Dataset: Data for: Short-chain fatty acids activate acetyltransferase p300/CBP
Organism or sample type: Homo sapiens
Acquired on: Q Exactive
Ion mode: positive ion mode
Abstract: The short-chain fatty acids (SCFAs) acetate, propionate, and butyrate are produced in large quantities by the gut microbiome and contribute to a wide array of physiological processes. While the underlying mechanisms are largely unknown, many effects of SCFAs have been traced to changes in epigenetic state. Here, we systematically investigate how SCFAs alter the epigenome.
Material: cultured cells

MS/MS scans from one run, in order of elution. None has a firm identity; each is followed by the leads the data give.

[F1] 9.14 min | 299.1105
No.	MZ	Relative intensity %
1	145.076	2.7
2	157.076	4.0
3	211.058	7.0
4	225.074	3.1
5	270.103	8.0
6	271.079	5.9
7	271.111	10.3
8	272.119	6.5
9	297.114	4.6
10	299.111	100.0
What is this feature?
Composition C12H20NaO7+; not identified further.

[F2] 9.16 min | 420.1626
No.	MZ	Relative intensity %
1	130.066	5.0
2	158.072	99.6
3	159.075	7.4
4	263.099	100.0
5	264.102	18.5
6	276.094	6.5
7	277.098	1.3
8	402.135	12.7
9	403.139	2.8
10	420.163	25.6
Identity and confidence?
By mass alone: 158.072 C9H8N3+, 130.066 C9H8N+. Ranked ion formulas (unconfirmed): C20H27ClN5OS+ 0.08.

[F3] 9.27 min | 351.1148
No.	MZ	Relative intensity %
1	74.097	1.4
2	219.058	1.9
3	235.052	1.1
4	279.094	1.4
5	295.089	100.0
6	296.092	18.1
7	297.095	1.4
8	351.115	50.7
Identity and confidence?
Ranked ion formulas (unconfirmed): C21H20O3P+ 0.26; C18H20N2NaO2S+ 0.11; C22H20ClO2+ 0.09.

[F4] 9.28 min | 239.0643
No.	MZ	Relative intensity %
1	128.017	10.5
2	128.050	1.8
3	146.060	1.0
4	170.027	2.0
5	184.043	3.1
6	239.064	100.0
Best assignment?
By mass alone: 128.050 C9H6N+.

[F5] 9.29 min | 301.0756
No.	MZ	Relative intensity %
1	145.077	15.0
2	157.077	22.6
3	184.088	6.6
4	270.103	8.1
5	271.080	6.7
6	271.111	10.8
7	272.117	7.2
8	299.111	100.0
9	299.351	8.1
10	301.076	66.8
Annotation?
Ion formula probably C18H15NaOP+. Another ion of the same compound would help confirm this.

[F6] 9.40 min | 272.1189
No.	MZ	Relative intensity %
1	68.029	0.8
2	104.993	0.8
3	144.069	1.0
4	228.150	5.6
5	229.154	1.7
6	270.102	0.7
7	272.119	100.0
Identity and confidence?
Composition C18H14N3+; not identified further. A better scan would help confirm this.

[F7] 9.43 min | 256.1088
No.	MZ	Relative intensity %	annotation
1	186.067	100.0	C10H8N3O+
2	187.070	9.2
What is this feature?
Ion formula probably C14H14N3O2+. Estimated probability 0.70.

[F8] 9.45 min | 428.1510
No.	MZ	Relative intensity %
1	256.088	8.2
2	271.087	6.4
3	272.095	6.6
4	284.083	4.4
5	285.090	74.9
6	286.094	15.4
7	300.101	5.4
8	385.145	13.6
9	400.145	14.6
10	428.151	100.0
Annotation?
Neutral losses: HNCO to 385.145.

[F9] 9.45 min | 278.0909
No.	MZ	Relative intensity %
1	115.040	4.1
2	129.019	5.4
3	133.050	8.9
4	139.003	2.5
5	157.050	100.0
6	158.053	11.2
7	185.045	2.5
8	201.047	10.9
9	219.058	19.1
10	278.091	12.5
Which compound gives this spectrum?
By mass alone: 133.050 C5H9O4+, 129.019 C5H5O4+. Ranked ion formulas (unconfirmed): C9H17N3O5P+ 0.15.

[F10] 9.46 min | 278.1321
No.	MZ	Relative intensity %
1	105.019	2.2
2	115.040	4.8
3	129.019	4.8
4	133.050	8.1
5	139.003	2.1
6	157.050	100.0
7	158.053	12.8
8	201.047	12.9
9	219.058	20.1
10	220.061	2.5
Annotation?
Likely Triethyl citrate, CCOC(=O)CC(O)(CC(=O)OCC)C(=O)OCC (C12H20O7, [M+H]+). Class: Carboxylic acids and derivatives. What was isolated is the M+1 isotope of that ion. Estimated probability 0.83.

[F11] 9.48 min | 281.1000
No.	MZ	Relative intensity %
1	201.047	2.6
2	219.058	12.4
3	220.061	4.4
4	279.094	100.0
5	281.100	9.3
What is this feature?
Ion formula probably C12H18NaO6+. Another ion of the same compound would help confirm this. Much of the strong signal is not assigned to this ion.

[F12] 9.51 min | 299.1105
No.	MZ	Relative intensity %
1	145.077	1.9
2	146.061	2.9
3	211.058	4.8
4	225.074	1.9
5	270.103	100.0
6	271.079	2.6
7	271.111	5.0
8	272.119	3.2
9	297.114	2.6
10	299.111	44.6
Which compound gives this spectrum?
Composition C12H20NaO7+; not identified further. Much of the strong signal is not assigned to this ion.

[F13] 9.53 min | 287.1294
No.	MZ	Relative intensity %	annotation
1	143.061	4.4	C9H7N2+
2	144.069	58.8	C9H8N2+•
3	145.072	4.3
4	193.953	3.5
5	257.108	1.6
6	258.111	1.4
7	260.119	2.0
8	270.103	4.4	C18H12N3+
9	287.130	100.0	precursor
Which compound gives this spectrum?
Ion formula probably C18H15N4+. Estimated probability 0.64.

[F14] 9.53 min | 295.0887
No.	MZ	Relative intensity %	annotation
1	77.040	0.5
2	157.050	5.6
3	158.053	0.7
4	201.047	4.9
5	202.050	0.7
6	219.058	23.4	C12H12O2P+
7	220.061	2.9
8	235.052	7.5
9	236.056	0.9
10	295.089	100.0	precursor
Which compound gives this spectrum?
Likely O=P(Oc1ccccc1)(c1ccccc1)c1ccccc1 (C18H15O2P, [M+H]+). Class: Benzene and substituted derivatives. Estimated probability 0.74.
Ranked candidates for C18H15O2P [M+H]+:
O=P(Oc1ccccc1)(c1ccccc1)c1ccccc1 (0.74)
something else (0.26)

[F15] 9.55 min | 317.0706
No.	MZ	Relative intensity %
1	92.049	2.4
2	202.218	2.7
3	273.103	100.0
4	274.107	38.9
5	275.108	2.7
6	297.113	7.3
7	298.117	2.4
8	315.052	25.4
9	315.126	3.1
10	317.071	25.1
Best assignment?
Composition C18H15NaO2P+; not identified further. Another ion of the same compound would help confirm this. Much of the strong signal is not assigned to this ion.

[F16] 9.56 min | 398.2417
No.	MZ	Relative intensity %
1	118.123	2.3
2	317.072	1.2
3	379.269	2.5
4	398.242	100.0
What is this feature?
Ion formula probably C21H33N3NaO3+. Another ion of the same compound would help confirm this.

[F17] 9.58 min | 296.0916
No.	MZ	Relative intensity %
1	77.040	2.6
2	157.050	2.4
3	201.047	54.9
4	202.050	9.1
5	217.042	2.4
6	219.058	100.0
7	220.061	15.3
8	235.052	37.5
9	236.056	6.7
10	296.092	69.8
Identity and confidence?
Tentatively O=P(Oc1ccccc1)(c1ccccc1)c1ccccc1 (C18H15O2P, [M+H]+). What was isolated is the M+1 isotope of that ion. Estimated probability 0.50.

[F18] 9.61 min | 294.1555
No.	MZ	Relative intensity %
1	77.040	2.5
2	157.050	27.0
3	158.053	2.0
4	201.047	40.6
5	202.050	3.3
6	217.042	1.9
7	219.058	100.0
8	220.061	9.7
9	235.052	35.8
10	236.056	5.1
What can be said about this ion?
Composition C12H24NO7+; not identified further. Much of the strong signal is not assigned to this ion.

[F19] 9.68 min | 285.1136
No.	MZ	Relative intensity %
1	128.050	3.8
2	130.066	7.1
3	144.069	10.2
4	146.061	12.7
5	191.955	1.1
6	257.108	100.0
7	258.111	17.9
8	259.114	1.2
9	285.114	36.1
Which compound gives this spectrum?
Ion formula probably C18H13N4+.

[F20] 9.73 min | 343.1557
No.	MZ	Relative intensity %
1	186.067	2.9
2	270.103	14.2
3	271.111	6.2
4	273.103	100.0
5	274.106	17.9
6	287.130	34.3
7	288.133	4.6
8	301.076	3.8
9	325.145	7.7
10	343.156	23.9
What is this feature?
Ranked ion formulas (unconfirmed): C21H19N4O+ 0.15.

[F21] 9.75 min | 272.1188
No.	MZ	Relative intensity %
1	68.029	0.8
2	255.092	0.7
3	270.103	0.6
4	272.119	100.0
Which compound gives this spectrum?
Composition C18H14N3+; not identified further.

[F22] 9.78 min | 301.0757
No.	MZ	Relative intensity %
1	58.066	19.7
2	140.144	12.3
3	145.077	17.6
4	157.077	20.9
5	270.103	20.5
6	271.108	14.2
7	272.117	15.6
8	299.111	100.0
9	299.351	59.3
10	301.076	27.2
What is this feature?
Ion formula probably C18H15NaOP+. Another ion of the same compound would help confirm this. Much of the strong signal is not assigned to this ion.

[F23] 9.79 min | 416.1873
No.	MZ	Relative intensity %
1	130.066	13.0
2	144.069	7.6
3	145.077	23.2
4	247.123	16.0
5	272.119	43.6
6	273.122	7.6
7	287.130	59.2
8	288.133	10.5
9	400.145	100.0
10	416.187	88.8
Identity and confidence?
By mass alone: 145.077 C9H9N2+, 130.066 C9H8N+.

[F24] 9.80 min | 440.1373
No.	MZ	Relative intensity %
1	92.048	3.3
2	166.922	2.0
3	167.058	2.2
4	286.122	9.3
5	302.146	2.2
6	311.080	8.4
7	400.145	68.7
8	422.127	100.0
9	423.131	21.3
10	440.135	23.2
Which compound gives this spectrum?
Neutral losses: H2O to 422.127.

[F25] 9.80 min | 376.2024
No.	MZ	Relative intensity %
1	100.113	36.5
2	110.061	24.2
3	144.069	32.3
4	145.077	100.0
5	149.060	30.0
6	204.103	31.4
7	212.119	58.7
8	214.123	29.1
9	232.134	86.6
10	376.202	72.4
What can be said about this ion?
Ranked ion formulas (unconfirmed): C23H26N3O2+ 0.73; C15H30N5O4S+ 0.10. The first would be C23H25N3O2 as [M+H]+. Assuming C23H26N3O2+: fragment formulas: 232.134 C14H18NO2+, 214.123 C14H16NO+, 212.119 C13H14N3+, 204.103 C12H14NO2+, 149.060 C9H9O2+, 145.077 C9H9N2+, 110.061 C6H8NO+, 100.113 C6H14N+.

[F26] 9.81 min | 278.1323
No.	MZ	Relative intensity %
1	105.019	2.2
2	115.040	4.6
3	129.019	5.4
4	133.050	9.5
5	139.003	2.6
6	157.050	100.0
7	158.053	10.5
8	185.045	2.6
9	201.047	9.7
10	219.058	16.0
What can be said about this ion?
Likely Triethyl citrate, CCOC(=O)CC(O)(CC(=O)OCC)C(=O)OCC (C12H20O7, [M+H]+). Class: Carboxylic acids and derivatives. What was isolated is the M+1 isotope of that ion. Estimated probability 0.87.

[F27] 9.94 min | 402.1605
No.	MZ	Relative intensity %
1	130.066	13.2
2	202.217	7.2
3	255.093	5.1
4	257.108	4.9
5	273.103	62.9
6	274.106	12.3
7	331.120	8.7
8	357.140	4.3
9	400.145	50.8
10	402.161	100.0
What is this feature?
By mass alone: 130.066 C9H8N+. Commonly read as 130.066 (indole methylene), though other structures fit.

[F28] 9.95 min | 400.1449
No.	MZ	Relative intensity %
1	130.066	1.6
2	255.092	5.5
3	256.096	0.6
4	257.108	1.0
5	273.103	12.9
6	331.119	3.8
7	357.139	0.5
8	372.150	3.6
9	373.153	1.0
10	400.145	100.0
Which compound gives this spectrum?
Neutral losses: CO to 372.150. By mass alone: 130.066 C9H8N+.

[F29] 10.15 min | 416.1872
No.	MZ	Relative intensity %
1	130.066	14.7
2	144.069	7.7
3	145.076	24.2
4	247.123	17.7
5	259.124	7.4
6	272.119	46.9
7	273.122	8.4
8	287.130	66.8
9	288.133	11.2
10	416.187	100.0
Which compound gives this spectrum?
By mass alone: 145.076 C9H9N2+, 130.066 C9H8N+. Commonly read as 130.066 (indole methylene), though other structures fit.

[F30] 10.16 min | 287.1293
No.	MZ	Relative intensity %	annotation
1	143.061	4.2	C9H7N2+
2	144.069	58.2	C9H8N2+•
3	145.072	4.8
4	193.952	2.0
5	257.108	3.2
6	258.112	2.0
7	270.103	5.8	C18H12N3+
8	271.110	1.4
9	285.114	1.0
10	287.130	100.0	precursor
Annotation?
Ion formula probably C18H15N4+. Estimated probability 0.64.
